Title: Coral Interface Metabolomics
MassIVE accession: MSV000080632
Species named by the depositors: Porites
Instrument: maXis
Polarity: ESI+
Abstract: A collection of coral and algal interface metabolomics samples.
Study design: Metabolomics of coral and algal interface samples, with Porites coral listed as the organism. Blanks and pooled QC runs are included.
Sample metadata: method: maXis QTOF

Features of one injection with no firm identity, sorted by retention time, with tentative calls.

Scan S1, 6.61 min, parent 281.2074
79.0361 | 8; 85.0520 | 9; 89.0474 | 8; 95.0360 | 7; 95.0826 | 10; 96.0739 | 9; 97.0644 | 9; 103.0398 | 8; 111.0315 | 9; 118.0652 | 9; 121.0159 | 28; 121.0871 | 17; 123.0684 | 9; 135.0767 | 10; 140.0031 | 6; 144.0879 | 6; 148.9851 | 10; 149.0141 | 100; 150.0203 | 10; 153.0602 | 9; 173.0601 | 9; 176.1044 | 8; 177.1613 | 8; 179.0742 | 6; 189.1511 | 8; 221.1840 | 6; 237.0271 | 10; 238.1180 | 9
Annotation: Unassigned.

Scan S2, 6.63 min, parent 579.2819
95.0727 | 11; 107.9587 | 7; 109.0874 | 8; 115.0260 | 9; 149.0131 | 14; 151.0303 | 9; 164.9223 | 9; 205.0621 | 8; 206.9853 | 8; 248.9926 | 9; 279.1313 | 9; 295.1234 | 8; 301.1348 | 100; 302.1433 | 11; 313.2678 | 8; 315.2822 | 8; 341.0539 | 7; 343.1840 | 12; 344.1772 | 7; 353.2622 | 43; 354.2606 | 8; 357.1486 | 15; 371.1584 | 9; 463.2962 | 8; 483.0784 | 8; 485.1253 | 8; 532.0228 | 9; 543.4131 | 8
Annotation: Tentative composition C25H48NaO11S+. Another ion of the same compound would help confirm this. Much of the strong signal is not assigned to this ion.

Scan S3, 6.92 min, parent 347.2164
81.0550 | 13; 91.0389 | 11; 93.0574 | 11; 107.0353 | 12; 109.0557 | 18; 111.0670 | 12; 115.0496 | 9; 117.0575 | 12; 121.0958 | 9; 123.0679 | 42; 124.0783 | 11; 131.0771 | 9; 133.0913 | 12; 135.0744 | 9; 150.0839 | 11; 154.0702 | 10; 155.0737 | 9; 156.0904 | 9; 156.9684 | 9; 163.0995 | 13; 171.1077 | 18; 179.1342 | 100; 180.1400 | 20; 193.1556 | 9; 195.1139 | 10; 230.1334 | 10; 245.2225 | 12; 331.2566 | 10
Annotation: By mass alone: 115.0496 C4H7N2O2+, 91.0389 C3H7O3+.

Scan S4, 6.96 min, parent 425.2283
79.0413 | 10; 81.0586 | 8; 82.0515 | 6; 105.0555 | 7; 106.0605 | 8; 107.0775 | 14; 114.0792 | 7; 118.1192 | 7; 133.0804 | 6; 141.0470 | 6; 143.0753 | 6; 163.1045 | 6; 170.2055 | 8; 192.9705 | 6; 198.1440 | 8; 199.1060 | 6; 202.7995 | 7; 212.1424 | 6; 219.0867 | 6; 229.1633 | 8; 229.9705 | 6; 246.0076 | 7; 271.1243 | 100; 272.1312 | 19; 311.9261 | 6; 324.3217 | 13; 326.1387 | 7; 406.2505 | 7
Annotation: By mass alone: 105.0555 C4H9O3+.

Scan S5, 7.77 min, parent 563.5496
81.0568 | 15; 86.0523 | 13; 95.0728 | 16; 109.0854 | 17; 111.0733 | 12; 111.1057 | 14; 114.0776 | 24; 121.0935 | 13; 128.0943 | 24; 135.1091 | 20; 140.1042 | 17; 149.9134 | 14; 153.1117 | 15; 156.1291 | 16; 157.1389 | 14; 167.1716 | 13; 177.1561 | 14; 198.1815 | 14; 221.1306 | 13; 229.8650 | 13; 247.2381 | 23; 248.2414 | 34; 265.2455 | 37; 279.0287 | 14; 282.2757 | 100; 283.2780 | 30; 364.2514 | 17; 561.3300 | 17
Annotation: Tentative composition C36H71N2O2+. This spectrum alone may not be enough to confirm it. Much of the strong signal is not assigned to this ion.

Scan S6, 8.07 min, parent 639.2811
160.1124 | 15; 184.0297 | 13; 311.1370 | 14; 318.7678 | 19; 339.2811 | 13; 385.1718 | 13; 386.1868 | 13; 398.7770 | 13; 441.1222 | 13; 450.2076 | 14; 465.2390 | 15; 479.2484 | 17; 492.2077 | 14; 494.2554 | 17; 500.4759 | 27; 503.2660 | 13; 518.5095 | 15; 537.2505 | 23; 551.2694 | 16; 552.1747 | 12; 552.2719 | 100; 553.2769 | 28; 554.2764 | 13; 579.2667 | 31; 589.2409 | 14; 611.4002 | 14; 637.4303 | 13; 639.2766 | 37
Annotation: Tentative composition C36H39N4O7+. A better scan would help confirm this.

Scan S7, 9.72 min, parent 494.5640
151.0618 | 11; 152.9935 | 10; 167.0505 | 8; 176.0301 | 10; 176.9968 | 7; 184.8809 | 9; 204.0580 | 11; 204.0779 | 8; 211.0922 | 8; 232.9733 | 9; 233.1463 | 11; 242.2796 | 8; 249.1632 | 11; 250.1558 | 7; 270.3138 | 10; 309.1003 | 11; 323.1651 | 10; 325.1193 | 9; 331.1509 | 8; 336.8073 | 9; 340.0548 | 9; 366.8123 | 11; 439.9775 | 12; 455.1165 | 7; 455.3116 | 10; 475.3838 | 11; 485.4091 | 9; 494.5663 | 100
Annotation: Tentative composition C34H72N+. A better scan would help confirm this.

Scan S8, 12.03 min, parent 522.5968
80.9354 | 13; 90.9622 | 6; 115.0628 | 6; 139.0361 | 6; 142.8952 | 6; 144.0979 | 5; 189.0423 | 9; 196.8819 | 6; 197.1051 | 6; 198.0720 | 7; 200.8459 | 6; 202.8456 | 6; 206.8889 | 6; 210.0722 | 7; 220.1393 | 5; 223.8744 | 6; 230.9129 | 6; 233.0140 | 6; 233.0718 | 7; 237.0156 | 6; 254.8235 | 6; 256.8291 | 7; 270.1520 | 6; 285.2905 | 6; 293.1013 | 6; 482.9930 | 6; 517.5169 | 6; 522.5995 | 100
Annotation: Tentative composition C36H76N+. A better scan would help confirm this.
